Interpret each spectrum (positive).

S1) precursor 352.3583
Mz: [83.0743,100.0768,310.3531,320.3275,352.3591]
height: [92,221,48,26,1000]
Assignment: Best ion formula, uncertain: C23H46NO+. Confidence 0.51. RT 592 s.
Assigned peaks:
  100.0768 = C5H10NO+
  352.3591 = precursor

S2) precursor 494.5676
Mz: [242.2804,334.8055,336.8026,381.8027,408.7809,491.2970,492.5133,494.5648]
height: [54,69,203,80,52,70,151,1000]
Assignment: Likely inorganic or metal-containing ion. A better scan would help confirm this. Confidence 0.72. RT 631 s.

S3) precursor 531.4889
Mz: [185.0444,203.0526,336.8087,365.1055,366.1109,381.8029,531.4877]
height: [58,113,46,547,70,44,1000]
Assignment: Composition C32H64N2NaO2+; not identified further. This ion alone may not settle the call. RT 670 s.

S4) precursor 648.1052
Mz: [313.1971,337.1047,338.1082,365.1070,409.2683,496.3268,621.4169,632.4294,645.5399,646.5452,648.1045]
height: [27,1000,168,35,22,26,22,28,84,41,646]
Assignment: Tentative formulas, best first: C23H31NNaO15S2+ (score 0.20, explains 61%). RT 685 s.

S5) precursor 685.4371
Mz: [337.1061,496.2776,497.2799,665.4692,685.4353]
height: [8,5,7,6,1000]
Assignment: Best ion formula, uncertain: C42H63NaO4P+. This ion alone may not settle the call. RT 707 s.

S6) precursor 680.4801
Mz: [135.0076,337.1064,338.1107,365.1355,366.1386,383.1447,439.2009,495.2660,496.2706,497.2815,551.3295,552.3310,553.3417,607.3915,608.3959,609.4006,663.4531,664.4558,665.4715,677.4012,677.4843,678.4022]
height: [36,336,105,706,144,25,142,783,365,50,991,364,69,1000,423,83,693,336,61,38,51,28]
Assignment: Best ion formula, uncertain: C42H67NO4P+. A better scan would help confirm this. RT 708 s.

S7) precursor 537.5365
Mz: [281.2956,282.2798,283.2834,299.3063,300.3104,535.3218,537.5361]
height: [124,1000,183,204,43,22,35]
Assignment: [M+H]+ of C34H68N2O2; a weak lead is N-[2-(hexadecanoylamino)ethyl]hexadecanamide, CCCCCCCCCCCCCCCC(=O)NCCNC(=O)CCCCCCCCCCCCCCC or something close to it. Class: Fatty Acyls. Confidence 0.68. RT 718 s.
Assigned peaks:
  281.2956 = C18H37N2+
  282.2798 = C18H36NO+
  299.3063 = C18H39N2O+
  537.5361 = precursor
Structure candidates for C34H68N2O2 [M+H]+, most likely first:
  68% N-[2-(hexadecanoylamino)ethyl]hexadecanamide, CCCCCCCCCCCCCCCC(=O)NCCNC(=O)CCCCCCCCCCCCCCC
  32% not listed

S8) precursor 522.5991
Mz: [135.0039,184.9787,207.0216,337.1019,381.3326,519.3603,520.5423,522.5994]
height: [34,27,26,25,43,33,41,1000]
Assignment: Best ion formula, uncertain: C36H76N+. RT 727 s.

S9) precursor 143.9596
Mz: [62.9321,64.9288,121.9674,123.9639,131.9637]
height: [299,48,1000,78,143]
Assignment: Likely inorganic or metal-containing ion. Confidence 0.80. RT 749 s.

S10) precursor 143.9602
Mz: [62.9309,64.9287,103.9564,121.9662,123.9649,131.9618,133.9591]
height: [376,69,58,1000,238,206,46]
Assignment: Likely inorganic or metal-containing ion. Confidence 0.80. RT 777 s.

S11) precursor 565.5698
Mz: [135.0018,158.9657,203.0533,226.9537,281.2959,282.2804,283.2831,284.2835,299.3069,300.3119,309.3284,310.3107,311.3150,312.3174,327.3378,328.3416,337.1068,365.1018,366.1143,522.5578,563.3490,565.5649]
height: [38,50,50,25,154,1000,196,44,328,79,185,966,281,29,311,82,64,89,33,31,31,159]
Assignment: [M+H]+ of C36H72N2O2; a weak lead is N-[2-(hexadecanoylamino)ethyl]octadecanamide, CCCCCCCCCCCCCCCCCC(=O)NCCNC(=O)CCCCCCCCCCCCCCC or something close to it. Confidence 0.57. RT 784 s.
Assigned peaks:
  281.2959 = C18H37N2+
  282.2804 = C18H36NO+
  299.3069 = C18H39N2O+
  309.3284 = C20H41N2+
  310.3107 = C20H40NO+
  327.3378 = C20H43N2O+
  565.5649 = precursor
Structure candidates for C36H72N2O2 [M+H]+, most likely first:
  57% N-[2-(hexadecanoylamino)ethyl]octadecanamide, CCCCCCCCCCCCCCCCCC(=O)NCCNC(=O)CCCCCCCCCCCCCCC
  43% not listed

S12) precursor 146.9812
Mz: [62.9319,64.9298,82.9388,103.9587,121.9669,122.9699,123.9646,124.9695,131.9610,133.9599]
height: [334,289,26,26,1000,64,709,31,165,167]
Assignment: Likely inorganic or metal-containing ion. Confidence 0.80. RT 787 s.

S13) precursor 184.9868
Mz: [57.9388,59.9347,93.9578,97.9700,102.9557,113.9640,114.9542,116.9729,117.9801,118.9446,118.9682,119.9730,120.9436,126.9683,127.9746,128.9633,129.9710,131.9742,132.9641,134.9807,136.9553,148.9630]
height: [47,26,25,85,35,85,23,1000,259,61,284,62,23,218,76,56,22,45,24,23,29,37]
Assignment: Likely inorganic or metal-containing ion. Confidence 0.80. RT 794 s.

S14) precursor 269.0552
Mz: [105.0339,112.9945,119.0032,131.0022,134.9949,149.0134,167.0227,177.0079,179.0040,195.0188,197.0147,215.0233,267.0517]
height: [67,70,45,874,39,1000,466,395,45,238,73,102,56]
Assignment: Likely metal adduct ion. Confidence 0.70. RT 805 s.

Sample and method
Source given for the study: food fermentation metagenome
Mass spectrometer: maXis
Preparation in this study: Ethanol extraction of fermented liquids; C18 reversed-phase UHPLC, Bruker maXis Impact, positive polarity LC-MS/MS.
Sample: extract: ethanol; method: C18 RP-UHPLC, positive mode, maXis Impact
Data set: GFOP - Food - Plate3 fermentedLQ
MassIVE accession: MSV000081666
